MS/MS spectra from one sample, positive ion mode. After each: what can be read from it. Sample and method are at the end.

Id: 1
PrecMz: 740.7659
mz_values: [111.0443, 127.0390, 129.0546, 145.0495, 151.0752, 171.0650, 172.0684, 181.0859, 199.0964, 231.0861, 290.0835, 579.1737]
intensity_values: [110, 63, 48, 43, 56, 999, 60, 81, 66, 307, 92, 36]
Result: By mass alone: 127.0390 C6H7O3+, 111.0443 C6H7O2+. RT 4.2 min.

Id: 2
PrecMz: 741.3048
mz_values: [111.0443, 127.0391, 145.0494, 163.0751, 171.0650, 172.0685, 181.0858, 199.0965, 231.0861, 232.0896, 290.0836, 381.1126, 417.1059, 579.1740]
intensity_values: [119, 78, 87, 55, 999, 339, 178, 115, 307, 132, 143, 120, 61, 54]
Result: By mass alone: 127.0391 C6H7O3+, 111.0443 C6H7O2+. RT 4.2 min.

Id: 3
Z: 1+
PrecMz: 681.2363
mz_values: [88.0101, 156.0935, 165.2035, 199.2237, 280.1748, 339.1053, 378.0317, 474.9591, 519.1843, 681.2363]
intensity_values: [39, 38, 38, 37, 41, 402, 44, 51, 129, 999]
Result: Best ion formula, uncertain: C32H41O16+. A better scan would help confirm this. RT 4.5 min.

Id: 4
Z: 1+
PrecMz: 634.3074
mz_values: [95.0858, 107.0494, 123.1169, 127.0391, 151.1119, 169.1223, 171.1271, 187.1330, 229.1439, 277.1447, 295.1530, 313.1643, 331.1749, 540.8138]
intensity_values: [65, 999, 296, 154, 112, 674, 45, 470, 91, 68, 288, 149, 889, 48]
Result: Candidate ion formulas, none certain: C29H48NO14+, score 0.76. Top candidate: [M+NH4]+ of C29H44O14. Under C29H48NO14+: fragment formulas: 331.1749 C16H27O7+, 313.1643 C16H25O6+, 295.1530 C16H23O5+, 277.1447 C16H21O4+, 229.1439 C12H21O4+, 187.1330 C10H19O3+, 169.1223 C10H17O2+, 151.1119 C10H15O+, 127.0391 C6H7O3+, 123.1169 C9H15+, 107.0494 C7H7O+, 95.0858 C7H11+. RT 4.6 min.

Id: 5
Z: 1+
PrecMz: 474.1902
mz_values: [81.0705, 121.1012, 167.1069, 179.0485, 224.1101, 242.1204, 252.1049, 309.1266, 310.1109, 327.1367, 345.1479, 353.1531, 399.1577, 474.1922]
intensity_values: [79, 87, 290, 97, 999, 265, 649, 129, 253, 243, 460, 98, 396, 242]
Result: Best ion formula, uncertain: C20H32N3O8S+. Class: Carboxylic acids and derivatives. RT 4.8 min.
Peak formulas, by exact mass: m/z 474.1922 C20H32N3O8S+ (precursor); m/z 399.1577 C18H27N2O6S+ (loss of C2H5NO2); m/z 353.1531 C17H25N2O4S+; m/z 345.1479 C15H25N2O5S+; m/z 327.1367 C15H23N2O4S+; m/z 310.1109 C15H20NO4S+; m/z 309.1266 C15H21N2O3S+; m/z 252.1049 C13H18NO2S+; m/z 242.1204 C12H20NO2S+; m/z 224.1101 C12H18NOS+; m/z 167.1069 C10H15O2+; m/z 121.1012 C9H13+; m/z 81.0705 C6H9+

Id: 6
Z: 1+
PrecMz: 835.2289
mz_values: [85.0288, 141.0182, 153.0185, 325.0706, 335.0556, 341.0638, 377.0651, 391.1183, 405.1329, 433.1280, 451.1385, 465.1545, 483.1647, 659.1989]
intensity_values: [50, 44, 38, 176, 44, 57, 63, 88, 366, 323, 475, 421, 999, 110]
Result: Best ion formula, uncertain: C36H44NaO21+. A better scan would help confirm this. RT 4.9 min.
Possible structures for C36H44O21 [M+Na]+ (probability): COc1cc(O)c2c(=O)c(OC3OC(COC4OC(C)C(OC(C)=O)C(OC5OC(C)C(O)C(O)C5O)C4O)C(O)C(O)C3O)c(-c3ccc(O)c(O)c3)oc2c1: 13%; other: 87%
Peak formulas, by exact mass: m/z 391.1183 C23H19O6+; m/z 341.0638 C16H14NaO7+; m/z 335.0556 C19H11O6+; m/z 325.0706 C18H13O6+; m/z 141.0182 C6H5O4+; m/z 85.0288 C4H5O2+

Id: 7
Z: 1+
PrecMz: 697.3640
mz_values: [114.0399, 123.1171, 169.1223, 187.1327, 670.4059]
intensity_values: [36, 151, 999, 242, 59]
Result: Ion C32H57O16+, likely [M+H]+ of C32H56O16; structure open. RT 4.9 min.
Peak formulas, by exact mass: m/z 187.1327 C10H19O3+; m/z 169.1223 C10H17O2+; m/z 123.1171 C9H15+

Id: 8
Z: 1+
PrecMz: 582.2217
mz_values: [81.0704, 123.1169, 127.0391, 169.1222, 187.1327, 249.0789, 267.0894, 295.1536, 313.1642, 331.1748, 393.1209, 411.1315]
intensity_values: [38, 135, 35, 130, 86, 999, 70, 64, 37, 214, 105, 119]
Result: Candidate ion formulas, none certain: C24H40NO13S+, score 0.10. By mass alone: 123.1169 C9H15+. RT 5.0 min.

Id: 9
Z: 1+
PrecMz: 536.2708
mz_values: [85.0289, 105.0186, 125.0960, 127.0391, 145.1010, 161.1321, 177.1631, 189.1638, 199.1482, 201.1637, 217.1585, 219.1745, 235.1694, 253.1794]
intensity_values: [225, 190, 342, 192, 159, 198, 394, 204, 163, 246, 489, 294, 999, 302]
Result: Best ion formula, uncertain: C24H42NO12+. RT 5.1 min.
Peak formulas, by exact mass: m/z 253.1794 C15H25O3+; m/z 235.1694 C15H23O2+; m/z 219.1745 C15H23O+; m/z 217.1585 C15H21O+; m/z 201.1637 C15H21+; m/z 199.1482 C15H19+; m/z 189.1638 C14H21+; m/z 177.1631 C13H21+; m/z 161.1321 C12H17+; m/z 145.1010 C11H13+; m/z 127.0391 C6H7O3+; m/z 125.0960 C8H13O+; m/z 105.0186 C3H5O4+; m/z 85.0289 C4H5O2+

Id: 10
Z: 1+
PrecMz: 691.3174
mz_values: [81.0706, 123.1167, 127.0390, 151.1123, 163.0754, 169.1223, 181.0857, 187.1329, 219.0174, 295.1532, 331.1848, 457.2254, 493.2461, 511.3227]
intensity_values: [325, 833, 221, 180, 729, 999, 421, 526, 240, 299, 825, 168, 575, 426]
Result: Best ion formula, uncertain: C32H51O16+. This ion alone may not settle the call. RT 5.1 min.
Peak formulas, by exact mass: m/z 493.2461 C26H37O9+; m/z 295.1532 C16H23O5+; m/z 187.1329 C10H19O3+; m/z 181.0857 C10H13O3+; m/z 169.1223 C10H17O2+; m/z 163.0754 C10H11O2+; m/z 151.1123 C10H15O+; m/z 127.0390 C6H7O3+; m/z 123.1167 C9H15+; m/z 81.0706 C6H9+

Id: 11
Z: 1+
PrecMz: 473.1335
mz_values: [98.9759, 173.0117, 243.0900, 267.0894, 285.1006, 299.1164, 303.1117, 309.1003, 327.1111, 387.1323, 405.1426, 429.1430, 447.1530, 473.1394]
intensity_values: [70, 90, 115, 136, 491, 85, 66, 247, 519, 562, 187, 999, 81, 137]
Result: Neutral losses: CO2 to 429.1430, C3H2O3 to 387.1323. RT 5.3 min.

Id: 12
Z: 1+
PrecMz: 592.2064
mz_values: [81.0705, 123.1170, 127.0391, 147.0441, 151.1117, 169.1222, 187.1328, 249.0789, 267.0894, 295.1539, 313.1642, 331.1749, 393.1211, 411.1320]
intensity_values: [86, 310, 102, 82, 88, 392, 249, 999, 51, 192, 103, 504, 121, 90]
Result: Candidate ion formulas, none certain: C25H38NO13S+, score 0.12. By mass alone: 127.0391 C6H7O3+, 123.1170 C9H15+, 81.0705 C6H9+. RT 5.4 min.

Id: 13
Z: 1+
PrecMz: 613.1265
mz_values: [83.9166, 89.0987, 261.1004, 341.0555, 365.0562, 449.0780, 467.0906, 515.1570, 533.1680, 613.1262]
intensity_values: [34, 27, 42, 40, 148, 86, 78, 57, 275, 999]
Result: Candidate ion formulas, none certain: C24H29N4O11S2+, score 0.17. Neutral losses: SO3 to 533.1680. RT 5.4 min.

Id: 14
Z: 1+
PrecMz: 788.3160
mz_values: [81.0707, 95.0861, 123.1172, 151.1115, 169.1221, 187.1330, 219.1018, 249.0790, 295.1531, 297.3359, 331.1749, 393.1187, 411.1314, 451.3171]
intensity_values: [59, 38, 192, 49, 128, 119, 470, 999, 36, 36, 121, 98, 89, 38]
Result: By mass alone: 123.1172 C9H15+, 81.0707 C6H9+. RT 5.4 min.

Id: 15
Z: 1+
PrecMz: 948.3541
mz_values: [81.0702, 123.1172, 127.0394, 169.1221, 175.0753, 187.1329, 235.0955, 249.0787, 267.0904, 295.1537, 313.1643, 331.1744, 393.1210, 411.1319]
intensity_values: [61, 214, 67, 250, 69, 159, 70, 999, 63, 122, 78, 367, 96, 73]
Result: By mass alone: 127.0394 C6H7O3+, 123.1172 C9H15+, 81.0702 C6H9+. RT 5.5 min.

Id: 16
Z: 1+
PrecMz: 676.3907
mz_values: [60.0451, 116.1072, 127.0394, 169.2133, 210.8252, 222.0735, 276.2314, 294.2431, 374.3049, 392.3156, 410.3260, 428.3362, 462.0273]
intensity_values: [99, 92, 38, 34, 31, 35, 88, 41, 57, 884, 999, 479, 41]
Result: Candidate ion formulas, none certain: C33H58NO13+, score 0.50. Under C33H58NO13+: main product ions: 428.3362 C24H46NO5+, 410.3260 C24H44NO4+, 392.3156 C24H42NO3+, 374.3049 C24H40NO2+, 294.2431 C18H32NO2+, 276.2314 C18H30NO+. RT 5.5 min.

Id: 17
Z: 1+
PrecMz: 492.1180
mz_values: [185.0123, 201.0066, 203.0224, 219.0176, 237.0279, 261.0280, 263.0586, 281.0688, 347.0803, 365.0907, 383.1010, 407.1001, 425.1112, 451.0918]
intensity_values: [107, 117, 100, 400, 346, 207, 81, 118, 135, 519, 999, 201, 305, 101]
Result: Candidate ion formulas, none certain: C19H28NO10P2+, score 0.09; C19H26NO12S+, score 0.08. RT 5.5 min.

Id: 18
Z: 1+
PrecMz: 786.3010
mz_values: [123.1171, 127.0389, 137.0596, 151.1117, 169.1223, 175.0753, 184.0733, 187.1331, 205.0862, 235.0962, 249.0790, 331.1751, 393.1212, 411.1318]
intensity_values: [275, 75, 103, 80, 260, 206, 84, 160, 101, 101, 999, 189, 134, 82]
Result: By mass alone: 123.1171 C9H15+. RT 5.8 min.

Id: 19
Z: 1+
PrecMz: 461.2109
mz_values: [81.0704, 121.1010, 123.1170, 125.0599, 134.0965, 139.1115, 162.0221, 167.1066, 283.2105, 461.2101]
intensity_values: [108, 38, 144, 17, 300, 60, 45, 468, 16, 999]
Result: Candidate ion formulas, none certain: C24H33N2O5S+, score 0.59. Top candidate: [M+H]+ of C24H32N2O5S. Under C24H33N2O5S+: fragments: 167.1066 C10H15O2+, 162.0221 C5H8NO3S+, 139.1115 C9H15O+, 134.0965 C9H12N+, 123.1170 C9H15+, 121.1010 C9H13+, 81.0704 C6H9+. RT 5.8 min.

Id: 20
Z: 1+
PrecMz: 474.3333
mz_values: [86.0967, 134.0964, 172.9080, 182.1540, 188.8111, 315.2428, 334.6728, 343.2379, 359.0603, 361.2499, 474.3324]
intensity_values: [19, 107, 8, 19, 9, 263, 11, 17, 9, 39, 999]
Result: Best ion formula, uncertain: C27H44N3O4+. RT 5.9 min.
Peak formulas, by exact mass: m/z 474.3324 C27H44N3O4+ (precursor); m/z 361.2499 C21H33N2O3+; m/z 343.2379 C21H31N2O2+; m/z 315.2428 C20H31N2O+; m/z 182.1540 C11H20NO+; m/z 134.0964 C9H12N+; m/z 86.0967 C5H12N+

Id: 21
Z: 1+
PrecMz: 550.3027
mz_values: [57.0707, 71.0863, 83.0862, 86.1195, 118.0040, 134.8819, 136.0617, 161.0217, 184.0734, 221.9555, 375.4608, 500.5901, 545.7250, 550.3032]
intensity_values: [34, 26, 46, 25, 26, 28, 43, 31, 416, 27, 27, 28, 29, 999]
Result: By mass alone: 83.0862 C6H11+, 71.0863 C5H11+, 57.0707 C4H9+. RT 6.5 min.

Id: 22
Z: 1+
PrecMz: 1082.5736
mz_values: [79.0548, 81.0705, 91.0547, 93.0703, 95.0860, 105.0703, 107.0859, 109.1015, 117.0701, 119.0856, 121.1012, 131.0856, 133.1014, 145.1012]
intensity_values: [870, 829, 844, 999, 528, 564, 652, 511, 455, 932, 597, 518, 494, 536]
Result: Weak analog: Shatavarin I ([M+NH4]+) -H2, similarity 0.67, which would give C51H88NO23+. By mass alone: 145.1012 C11H13+, 133.1014 C10H13+, 131.0856 C10H11+, 121.1012 C9H13+, 119.0856 C9H11+, 117.0701 C9H9+, 109.1015 C8H13+, 107.0859 C8H11+, 105.0703 C8H9+, 95.0860 C7H11+, 93.0703 C7H9+, 91.0547 C7H7+, 81.0705 C6H9+, 79.0548 C6H7+. Commonly read as 91.0547 (benzyl or tropylium), though other structures fit. RT 7.3 min.

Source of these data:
Organism or sample type: Nepeta x faassenii
Instrument: Orbitrap Fusion
Study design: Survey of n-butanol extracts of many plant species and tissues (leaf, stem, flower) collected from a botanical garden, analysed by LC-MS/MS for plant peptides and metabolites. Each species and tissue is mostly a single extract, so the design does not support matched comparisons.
Setting: botanical garden, adult live plants
Material: leaf
Data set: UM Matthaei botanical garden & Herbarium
Tags: Plant peptides
